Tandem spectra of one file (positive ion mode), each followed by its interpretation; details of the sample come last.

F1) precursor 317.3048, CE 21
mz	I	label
57.0335	0.535	C3H5O+
57.0699	0.331	C4H9+
71.0855	0.295	C5H11+
75.0440	0.759	C3H7O2+
85.1012	0.185	C6H13+
93.0546	1.000	C3H9O3+
102.1278	0.122
285.2978	0.043
317.3042	0.511	C19H41O3+ (precursor)
Identity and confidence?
Likely the lipid MG O-16:0 (C19H40O3, [M+H]+). Elutes at 331 s.

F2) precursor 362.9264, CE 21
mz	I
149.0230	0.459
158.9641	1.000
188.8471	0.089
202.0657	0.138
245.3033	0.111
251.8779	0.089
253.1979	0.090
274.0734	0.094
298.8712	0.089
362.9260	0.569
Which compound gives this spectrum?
Probably not a sample metabolite as such: salt cluster ion, C5H5O10Na6+. This scan alone may not settle the call. Elutes at 329 s.

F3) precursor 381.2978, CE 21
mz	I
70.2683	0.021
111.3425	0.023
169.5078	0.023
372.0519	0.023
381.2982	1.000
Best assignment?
Ion formula C21H42NaO4+; adduct and structure open. Another ion of the same compound would help confirm this. Elutes at 328 s.

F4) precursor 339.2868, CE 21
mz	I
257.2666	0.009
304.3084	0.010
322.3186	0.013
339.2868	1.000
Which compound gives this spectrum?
Ion formula C19H40NaO3+; adduct and structure open. Another ion of the same compound would help confirm this. Elutes at 329 s.

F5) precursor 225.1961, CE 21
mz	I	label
100.1120	0.059	C6H14N+
102.1278	0.030	C6H16N+
163.8831	0.007
191.1617	0.007
202.0283	0.007
213.0092	0.006
225.1961	1.000	C13H25N2O+ (precursor)
What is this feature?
Likely formula C13H24N2O ([M+H]+, ion C13H25N2O+). Elutes at 327 s.
Possible structures for C13H24N2O [M+H]+ (probability): Dicyclohexylurea, O=C(NC1CCCCC1)NC1CCCCC1: 0.38; other: 0.62

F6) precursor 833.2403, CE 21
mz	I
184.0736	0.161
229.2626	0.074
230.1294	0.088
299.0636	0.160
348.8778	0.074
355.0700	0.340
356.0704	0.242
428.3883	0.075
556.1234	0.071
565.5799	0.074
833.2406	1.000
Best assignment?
Likely siloxane background ion. Elutes at 329 s.

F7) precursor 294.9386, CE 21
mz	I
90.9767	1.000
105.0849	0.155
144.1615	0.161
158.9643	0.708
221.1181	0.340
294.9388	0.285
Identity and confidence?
Probably not a sample metabolite as such: salt cluster ion, C4O4F6Na3+. Elutes at 330 s.

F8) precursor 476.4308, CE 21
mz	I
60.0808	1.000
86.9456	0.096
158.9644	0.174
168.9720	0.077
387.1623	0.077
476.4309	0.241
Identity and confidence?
Candidate ion formulas, none certain: C27H58NO5+ 0.31. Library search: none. Elutes at 327 s.

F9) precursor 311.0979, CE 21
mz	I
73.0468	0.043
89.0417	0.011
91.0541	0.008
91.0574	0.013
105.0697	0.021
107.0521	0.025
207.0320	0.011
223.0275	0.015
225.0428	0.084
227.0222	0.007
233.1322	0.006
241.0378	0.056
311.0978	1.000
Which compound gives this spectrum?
Likely siloxane background ion. Elutes at 326 s.

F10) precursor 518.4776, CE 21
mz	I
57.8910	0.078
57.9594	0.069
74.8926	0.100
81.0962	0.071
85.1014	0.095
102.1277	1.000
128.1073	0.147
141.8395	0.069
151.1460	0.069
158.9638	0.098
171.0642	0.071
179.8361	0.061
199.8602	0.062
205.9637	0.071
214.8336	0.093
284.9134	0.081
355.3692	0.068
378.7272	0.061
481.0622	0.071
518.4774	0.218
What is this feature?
Candidate ion formulas, none certain: C30H64NO5+ 0.32. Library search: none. Elutes at 328 s.

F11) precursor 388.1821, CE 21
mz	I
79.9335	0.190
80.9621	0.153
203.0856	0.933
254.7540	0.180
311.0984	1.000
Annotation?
Candidate ion formulas, none certain: C21H24F2N3O2+ 0.12. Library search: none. Elutes at 327 s.

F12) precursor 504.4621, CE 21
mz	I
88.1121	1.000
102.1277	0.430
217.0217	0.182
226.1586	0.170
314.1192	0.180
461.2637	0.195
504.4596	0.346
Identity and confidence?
Candidate ion formulas, none certain: C29H62NO5+ 0.48. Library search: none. Elutes at 328 s.

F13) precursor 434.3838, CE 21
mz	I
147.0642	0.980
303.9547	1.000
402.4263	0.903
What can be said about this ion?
Ion formula probably C24H52NO5+. Another ion of the same compound would help confirm this. Elutes at 327 s.

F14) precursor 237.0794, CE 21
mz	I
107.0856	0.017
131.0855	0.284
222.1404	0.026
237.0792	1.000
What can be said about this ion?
Candidate ion formulas, none certain: C12H14ClN2O+ 0.18. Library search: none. Elutes at 328 s.

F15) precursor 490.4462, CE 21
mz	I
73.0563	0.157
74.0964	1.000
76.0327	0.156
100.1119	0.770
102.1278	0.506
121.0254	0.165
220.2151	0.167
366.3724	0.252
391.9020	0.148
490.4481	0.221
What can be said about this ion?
Candidate ion formulas, none certain: C28H60NO5+ 0.43. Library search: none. The spectrum may be mixed. Elutes at 328 s.

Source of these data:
Organism: Homo sapiens; human cytomegalovirus
MS platform: Thermo Orbitrap Exploris 240
Sample: strain: primary human foreskin fibroblasts (HFF); material: cultured primary fibroblast cells; time: 72 hours post infection; method: positive mode, reversed phase C18; treatment: HCMV infection with phosphonoacetic acid; dose: 100 ug/mL
Project: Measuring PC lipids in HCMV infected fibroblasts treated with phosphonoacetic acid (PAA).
